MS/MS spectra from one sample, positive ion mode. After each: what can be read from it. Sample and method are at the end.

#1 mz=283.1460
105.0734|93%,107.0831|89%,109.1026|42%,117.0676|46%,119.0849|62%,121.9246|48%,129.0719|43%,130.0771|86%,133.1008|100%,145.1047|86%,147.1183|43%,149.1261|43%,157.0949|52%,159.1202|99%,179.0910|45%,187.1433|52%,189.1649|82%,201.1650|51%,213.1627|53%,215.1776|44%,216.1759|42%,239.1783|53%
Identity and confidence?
Small ions: 109.1026 C8H13+. Candidate ion formulas, none certain: C14H23N2O2S+ 0.15. Eluted at 5.1 min.

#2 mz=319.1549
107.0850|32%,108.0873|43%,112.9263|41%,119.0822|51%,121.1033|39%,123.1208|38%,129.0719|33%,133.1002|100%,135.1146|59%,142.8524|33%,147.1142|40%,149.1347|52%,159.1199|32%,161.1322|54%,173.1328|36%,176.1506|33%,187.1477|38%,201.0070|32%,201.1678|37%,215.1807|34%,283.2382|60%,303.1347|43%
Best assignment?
Small ions: 149.1347 C11H17+, 121.1033 C9H13+. Eluted at 5.1 min.

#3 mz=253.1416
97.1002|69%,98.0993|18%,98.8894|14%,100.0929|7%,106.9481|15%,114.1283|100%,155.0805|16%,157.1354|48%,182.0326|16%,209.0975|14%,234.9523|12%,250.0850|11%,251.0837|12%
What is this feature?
Small ions: 114.1283 C7H16N+, 97.1002 C7H13+. Eluted at 5.5 min.

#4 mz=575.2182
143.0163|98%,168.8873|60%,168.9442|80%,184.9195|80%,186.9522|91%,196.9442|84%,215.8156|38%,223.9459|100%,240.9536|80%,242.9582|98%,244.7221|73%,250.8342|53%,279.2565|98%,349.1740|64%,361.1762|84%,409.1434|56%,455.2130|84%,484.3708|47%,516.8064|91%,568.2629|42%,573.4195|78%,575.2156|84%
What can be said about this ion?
Candidate ion formulas, none certain: C24H39N4O8S2+ 0.14. Eluted at 6.7 min.

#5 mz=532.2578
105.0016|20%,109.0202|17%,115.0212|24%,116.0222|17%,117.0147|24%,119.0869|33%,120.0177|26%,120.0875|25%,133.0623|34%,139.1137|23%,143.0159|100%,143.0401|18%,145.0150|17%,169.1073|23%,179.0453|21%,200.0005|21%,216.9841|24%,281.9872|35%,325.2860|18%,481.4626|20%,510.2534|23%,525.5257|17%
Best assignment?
Small ions: 139.1137 C9H15O+. Eluted at 7.1 min.

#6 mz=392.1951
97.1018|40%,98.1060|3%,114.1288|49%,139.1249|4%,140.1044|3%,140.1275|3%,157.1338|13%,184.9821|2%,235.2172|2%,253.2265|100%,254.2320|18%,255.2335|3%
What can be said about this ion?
Small ions: 114.1288 C7H16N+, 97.1018 C7H13+. Eluted at 7.4 min.

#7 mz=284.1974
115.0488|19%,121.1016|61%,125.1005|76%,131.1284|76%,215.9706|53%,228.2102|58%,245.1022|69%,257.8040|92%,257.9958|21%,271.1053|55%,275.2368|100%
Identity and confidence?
Small ions: 131.1284 C5H15N4+, 115.0488 C4H7N2O2+. Eluted at 7.6 min.

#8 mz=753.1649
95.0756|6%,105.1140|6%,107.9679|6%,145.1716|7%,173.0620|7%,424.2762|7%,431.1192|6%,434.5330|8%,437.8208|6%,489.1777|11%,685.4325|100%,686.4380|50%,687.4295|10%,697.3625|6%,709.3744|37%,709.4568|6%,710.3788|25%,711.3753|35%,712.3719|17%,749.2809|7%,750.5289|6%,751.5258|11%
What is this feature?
Small ions: 145.1716 C8H21N2+, 105.1140 C3H13N4+. Eluted at 8.6 min.

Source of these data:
Mass spectrometer: maXis
Preparation in this study: Compounds diluted from 10 mM DMSO stock to 10 µM in methanol; Kinetex C18 column, 7 min water-acetonitrile gradient with 0.1% formic acid; maXis qTOF, positive ESI, data-dependent MS/MS.
Sample metadata: material: natural product library compound MLS000697724; run type: standard; method: Bruker maXis qTOF, positive ESI, C18 reversed phase LC-MS/MS
Project: NIH Natural Products Library
Repository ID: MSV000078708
